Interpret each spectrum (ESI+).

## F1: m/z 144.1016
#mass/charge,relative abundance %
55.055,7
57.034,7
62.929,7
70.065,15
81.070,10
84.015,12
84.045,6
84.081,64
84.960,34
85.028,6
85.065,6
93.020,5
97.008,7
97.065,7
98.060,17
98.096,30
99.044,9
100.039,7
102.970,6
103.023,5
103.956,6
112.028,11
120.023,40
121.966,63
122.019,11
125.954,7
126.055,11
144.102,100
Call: Ion formula C7H14NO2+; adduct and structure open. RT = 1.4 min

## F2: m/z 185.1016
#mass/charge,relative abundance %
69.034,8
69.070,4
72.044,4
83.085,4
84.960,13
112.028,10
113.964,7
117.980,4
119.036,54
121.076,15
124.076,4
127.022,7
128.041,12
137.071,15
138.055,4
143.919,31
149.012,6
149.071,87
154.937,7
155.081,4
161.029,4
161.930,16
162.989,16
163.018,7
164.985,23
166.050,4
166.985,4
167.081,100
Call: By mass alone: 137.071 C7H9N2O+, 69.034 C4H5O+. RT = 1.5 min

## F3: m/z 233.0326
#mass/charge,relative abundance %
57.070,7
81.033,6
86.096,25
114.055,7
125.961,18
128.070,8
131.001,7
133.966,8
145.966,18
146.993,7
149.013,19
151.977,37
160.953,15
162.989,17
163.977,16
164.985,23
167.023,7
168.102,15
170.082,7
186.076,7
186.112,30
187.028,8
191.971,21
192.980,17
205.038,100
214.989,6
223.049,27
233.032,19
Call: Reads as iron adduct ion (FeC5H13N4O3+). Estimated probability 0.80. RT = 1.5 min

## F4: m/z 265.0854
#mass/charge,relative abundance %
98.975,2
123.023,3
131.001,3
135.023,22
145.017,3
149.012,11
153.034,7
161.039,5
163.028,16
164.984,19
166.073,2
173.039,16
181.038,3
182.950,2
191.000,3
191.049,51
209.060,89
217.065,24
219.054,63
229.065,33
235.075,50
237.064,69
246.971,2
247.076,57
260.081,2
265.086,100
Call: Reads as calcium adduct ion (CaC12H16N3Na+). Estimated probability 0.75. RT = 1.5 min

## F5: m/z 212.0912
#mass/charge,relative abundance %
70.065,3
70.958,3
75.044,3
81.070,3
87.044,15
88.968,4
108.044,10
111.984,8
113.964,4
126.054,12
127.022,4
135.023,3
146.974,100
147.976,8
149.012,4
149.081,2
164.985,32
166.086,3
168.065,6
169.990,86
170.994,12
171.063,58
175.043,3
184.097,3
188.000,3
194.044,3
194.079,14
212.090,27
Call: Ion formula C10H14NO4+; adduct and structure open. A better scan would help confirm this. Much of the strong signal is not assigned to this ion. RT = 1.5 min

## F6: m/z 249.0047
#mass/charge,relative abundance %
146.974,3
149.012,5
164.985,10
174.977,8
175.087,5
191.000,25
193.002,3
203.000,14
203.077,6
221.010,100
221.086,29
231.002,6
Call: Losses from the precursor: CO to 221.010, CH2O2 to 203.000. RT = 1.5 min

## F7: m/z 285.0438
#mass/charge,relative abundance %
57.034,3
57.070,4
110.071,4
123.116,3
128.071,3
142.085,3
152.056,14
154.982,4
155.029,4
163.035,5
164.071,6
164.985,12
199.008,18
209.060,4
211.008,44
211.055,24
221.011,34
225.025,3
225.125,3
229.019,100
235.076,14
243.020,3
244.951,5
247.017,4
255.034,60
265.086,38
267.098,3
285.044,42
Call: Losses from the precursor: CH2O to 255.034. Tentative formulas, best first: C8H13O11+ (score 0.36, explains 45%). RT = 1.5 min

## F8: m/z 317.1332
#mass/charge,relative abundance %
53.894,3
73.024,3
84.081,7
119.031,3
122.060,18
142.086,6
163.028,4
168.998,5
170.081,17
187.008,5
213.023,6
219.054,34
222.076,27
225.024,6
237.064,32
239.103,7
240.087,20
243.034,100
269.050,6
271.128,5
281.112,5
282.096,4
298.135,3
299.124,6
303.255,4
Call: Ion formula probably C13H21N2O7+. RT = 1.6 min

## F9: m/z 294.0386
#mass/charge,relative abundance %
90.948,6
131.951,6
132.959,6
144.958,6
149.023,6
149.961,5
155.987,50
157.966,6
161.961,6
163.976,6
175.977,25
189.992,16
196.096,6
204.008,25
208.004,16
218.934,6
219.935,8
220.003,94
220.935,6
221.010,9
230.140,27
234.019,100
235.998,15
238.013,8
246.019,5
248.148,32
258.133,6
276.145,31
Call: Reads as iron adduct ion (FeC9H18O7+). A better scan would help confirm this. Estimated probability 0.81. RT = 1.6 min

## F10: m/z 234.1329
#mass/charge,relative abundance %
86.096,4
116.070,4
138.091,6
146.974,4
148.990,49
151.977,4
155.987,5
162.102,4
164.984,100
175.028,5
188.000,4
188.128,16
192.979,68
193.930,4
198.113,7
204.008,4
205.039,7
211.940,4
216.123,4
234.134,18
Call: Ion formula probably C10H20NO5+. Much of the strong signal is not assigned to this ion. RT = 1.6 min

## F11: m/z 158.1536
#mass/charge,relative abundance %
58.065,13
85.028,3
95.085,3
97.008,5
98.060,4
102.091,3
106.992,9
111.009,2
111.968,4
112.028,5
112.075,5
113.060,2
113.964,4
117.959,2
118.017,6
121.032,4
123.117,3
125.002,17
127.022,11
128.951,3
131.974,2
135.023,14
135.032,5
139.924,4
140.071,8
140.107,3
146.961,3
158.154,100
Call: Ion formula probably C9H20NO+. A better scan would help confirm this. RT = 1.6 min

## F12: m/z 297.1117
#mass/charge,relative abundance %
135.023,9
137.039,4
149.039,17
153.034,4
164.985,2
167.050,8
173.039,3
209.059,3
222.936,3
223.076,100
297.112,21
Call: Tentative formulas, best first: C18H17O4+ (score 0.64, explains 67%). Under C18H17O4+: fragments: 223.076 C15H11O2+, 167.050 C12H7O+. RT = 1.6 min

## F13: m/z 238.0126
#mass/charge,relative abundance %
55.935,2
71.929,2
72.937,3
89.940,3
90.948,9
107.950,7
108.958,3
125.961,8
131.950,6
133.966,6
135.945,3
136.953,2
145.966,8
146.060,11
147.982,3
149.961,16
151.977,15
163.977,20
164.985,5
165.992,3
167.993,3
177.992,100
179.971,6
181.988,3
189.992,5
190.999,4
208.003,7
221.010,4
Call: Likely inorganic or metal-containing ion. Estimated probability 0.80. RT = 1.7 min

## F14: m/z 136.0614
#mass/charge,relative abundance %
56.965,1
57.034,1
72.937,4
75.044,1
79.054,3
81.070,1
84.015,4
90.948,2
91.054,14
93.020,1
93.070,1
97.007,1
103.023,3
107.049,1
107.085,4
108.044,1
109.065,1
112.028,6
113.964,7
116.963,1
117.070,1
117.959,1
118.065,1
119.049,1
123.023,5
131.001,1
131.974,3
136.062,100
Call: Ion formula probably C5H6N5+. RT = 1.7 min

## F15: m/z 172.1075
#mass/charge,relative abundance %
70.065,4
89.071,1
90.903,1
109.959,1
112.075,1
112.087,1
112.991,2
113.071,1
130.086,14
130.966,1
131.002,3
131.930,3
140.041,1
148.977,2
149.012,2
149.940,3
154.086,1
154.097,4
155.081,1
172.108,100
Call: Ion formula probably C7H14N3O2+. Another ion of the same compound would help confirm this. Estimated probability 0.84. RT = 1.7 min.
Fragment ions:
- 172.108: C7H14N3O2+ (precursor)
- 155.081: C7H11N2O2+ loss of NH3
- 154.097: C7H12N3O+ loss of H2O
- 130.086: C6H12NO2+ loss of CH2N2
- 113.071: C5H9N2O+ loss of C2H5NO
- 112.087: C5H10N3+ loss of C2H4O2
- 112.075: C6H10NO+ loss of CH4N2O
- 89.071: C3H9N2O+ loss of C4H5NO
- 70.065: C4H8N+

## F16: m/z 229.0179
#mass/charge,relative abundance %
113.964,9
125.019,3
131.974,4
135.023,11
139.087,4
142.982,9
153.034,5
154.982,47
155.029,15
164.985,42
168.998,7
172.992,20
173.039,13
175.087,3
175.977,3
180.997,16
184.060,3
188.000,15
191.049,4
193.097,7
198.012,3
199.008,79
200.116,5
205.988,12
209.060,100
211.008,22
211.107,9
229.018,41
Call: Losses from the precursor: H2O to 211.008, CH2O to 199.008. RT = 1.7 min

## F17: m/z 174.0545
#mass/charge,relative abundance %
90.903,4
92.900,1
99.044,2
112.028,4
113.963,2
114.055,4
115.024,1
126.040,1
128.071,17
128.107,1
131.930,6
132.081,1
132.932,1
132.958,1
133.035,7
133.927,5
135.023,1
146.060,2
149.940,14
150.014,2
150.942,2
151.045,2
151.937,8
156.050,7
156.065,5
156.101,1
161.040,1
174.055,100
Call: Ion formula probably C10H8NO2+. The call may need more than this one scan. RT = 1.7 min

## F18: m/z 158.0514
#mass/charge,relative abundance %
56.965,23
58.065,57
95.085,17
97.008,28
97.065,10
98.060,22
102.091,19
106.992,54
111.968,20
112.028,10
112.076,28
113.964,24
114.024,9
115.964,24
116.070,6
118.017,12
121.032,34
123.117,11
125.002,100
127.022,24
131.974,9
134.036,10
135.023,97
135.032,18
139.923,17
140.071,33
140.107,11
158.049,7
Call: By mass alone: 112.076 C6H10NO+, 98.060 C5H8NO+, 97.065 C6H9O+. RT = 1.7 min

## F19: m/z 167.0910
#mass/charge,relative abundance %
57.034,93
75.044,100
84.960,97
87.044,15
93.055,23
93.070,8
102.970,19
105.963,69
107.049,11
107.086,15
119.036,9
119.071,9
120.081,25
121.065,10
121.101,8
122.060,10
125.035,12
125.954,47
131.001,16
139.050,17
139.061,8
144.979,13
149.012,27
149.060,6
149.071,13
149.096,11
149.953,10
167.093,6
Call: By mass alone: 139.061 C5H7N4O+, 122.060 C7H8NO+, 121.101 C9H13+, 119.071 C5H11O3+, 93.055 C3H9O3+, 75.044 C3H7O2+. RT = 1.8 min

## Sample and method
Organism or sample type: Equus quagga boehmi
Acquired on: Q Exactive
Method: LC-MS/MS, Q Exactive, DDA
Extract: 50% methanol
Material: feces
Project: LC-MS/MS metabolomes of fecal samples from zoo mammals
